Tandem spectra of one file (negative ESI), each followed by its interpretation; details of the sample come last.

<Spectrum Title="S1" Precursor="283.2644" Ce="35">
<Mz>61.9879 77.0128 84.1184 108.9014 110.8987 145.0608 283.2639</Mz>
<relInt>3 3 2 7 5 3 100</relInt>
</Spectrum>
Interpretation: Best ion formula, uncertain: C18H35O2-. Elutes at 22.3 min.

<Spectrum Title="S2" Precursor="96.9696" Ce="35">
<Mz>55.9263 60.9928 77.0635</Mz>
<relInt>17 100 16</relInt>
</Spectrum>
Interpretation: Best ion formula, uncertain: CH2ClO3-. This scan alone may not settle the call. (p = 0.88). Elutes at 22.3 min.
Ranked candidates: 0.20 Carbonic acid, O=C(O)O as [M+Cl]- | 0.09 chloromethanetriol, OC(O)(O)Cl as [M-H]- | 0.71 other
Fragment ions: 60.9928: CHO3-

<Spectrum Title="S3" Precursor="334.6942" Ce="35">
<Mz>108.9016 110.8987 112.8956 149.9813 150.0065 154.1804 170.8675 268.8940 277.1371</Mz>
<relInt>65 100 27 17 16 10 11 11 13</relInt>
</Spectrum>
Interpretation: Likely inorganic or metal-containing ion. (p = 0.80). Elutes at 22.4 min.

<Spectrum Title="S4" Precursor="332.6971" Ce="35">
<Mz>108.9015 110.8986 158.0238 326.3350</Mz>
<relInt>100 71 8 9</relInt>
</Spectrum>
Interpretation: Likely inorganic or metal-containing ion. (p = 0.65). Elutes at 22.3 min.

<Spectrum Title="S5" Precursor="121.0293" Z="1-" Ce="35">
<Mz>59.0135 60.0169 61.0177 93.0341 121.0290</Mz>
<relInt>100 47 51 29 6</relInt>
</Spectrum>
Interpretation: Ion C7H5O2-, likely [M-H]- of C7H6O2; structure open. Elutes at 22.3 min.

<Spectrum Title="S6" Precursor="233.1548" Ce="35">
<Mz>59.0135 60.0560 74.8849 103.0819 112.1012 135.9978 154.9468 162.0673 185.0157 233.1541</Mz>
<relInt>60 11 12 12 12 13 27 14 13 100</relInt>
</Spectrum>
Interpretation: Best ion formula, uncertain: C15H21O2-. Elutes at 22.3 min.

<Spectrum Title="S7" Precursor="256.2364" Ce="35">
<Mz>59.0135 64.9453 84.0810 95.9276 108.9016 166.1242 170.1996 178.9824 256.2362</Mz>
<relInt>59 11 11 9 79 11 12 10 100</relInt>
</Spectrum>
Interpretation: Composition C16H31O2-; not identified further. What was isolated is the M+1 isotope of that ion. Elutes at 22.3 min.

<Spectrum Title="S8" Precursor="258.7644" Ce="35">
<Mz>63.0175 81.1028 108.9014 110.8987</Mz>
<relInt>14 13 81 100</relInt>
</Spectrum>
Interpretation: Likely inorganic or metal-containing ion. This scan alone may not settle the call. (p = 0.78). Elutes at 22.3 min.

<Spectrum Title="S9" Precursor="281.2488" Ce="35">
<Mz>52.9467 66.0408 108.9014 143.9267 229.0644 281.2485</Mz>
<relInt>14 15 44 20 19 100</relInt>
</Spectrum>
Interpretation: Best ion formula, uncertain: C18H33O2-. Much of the strong signal is not assigned to this ion. Elutes at 22.3 min.

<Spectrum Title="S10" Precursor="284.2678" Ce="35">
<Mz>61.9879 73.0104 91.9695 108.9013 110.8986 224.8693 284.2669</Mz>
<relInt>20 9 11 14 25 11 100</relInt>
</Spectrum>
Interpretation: Best ion formula, uncertain: C18H35O2-. What was isolated is the M+1 isotope of that ion. Elutes at 22.3 min.

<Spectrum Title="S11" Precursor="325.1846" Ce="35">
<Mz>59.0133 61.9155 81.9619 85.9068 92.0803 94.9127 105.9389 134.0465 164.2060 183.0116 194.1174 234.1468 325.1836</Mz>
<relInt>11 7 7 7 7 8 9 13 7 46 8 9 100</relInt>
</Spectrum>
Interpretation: Best ion formula, uncertain: C18H29O3S-. This scan alone may not settle the call. Elutes at 22.3 min.

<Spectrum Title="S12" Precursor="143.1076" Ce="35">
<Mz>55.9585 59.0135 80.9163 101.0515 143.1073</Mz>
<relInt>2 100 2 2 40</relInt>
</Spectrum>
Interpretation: Ion C8H15O2-, likely [M-H]- of C8H16O2; structure open. (p = 0.78). Elutes at 22.3 min.
Ranked candidates for C8H16O2 [M-H]-: 0.25 Hexyl acetate, CCCCCCOC(C)=O | 0.75 other
Fragment ions: 59.0135: C2H3O2- | 143.1073: C8H15O2- precursor

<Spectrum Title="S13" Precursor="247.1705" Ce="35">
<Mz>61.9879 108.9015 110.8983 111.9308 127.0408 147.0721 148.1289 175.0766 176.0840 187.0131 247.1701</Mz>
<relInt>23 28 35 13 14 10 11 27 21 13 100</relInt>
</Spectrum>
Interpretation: Best ion formula, uncertain: C16H23O2-. Elutes at 22.3 min.

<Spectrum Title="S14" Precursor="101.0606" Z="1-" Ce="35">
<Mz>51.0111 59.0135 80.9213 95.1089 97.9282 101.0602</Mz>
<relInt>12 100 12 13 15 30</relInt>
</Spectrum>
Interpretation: Ion C5H9O2-, likely [M-H]- of C5H10O2; structure open. This scan alone may not settle the call. (p = 0.78). Elutes at 22.3 min.
Fragment ions: 59.0135: C2H3O2- | 101.0602: C5H9O2- precursor

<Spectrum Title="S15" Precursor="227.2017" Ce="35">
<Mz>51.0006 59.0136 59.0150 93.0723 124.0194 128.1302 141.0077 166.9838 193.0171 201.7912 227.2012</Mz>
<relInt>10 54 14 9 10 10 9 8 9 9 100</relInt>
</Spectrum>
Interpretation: Ion C14H27O2-, likely [M-H]- of C14H28O2; structure open. Elutes at 22.3 min.

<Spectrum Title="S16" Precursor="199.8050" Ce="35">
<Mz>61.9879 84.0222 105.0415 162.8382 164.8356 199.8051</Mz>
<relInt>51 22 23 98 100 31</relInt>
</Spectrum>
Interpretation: Likely inorganic or metal-containing ion. This scan alone may not settle the call. (p = 0.78). Elutes at 22.3 min.

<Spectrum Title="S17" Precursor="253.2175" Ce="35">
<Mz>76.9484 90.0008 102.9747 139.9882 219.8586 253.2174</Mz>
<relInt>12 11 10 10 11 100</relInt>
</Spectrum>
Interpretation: Best ion formula, uncertain: C16H29O2-. Elutes at 22.3 min.

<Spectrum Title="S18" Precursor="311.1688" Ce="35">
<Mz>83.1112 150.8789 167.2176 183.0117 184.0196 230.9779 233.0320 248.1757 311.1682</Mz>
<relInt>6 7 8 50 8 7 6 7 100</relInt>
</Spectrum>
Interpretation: Best ion formula, uncertain: C17H27O3S-. (p = 0.55). Elutes at 22.3 min.
Ranked candidates for C17H28O3S [M-H]-: 0.23 C11-LAS, CCCCCCC(CCCC)c1ccc(S(=O)(=O)O)cc1 | 0.09 4-undecan-3-ylbenzenesulfonic acid, CCCCCCCCC(CC)c1ccc(S(=O)(=O)O)cc1 | 0.08 4-undecylbenzenesulfonic acid, CCCCCCCCCCCc1ccc(S(=O)(=O)O)cc1 | 0.03 4-undecan-2-ylbenzenesulfonic acid, CCCCCCCCCC(C)c1ccc(S(=O)(=O)O)cc1 | 0.57 other
Fragment ions: 183.0117: C8H7O3S- | 184.0196: C8H8O3S-• | 311.1682: C17H27O3S- precursor

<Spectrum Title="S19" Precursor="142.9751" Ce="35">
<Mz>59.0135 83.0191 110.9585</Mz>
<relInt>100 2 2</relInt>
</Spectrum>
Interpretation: Best ion formula, uncertain: C2H4ClO5-. This ion alone may not settle the call. (p = 0.77) The spectrum may be mixed. Elutes at 22.3 min.

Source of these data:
Organism: Vibrio cholerae
MS platform: Thermo Fusion Orbitrap
Sample metadata: method: hilic neg; material: bacterial cells; strain: N16961 background; factor: mutanat; sample source: Bacterial origin
Title: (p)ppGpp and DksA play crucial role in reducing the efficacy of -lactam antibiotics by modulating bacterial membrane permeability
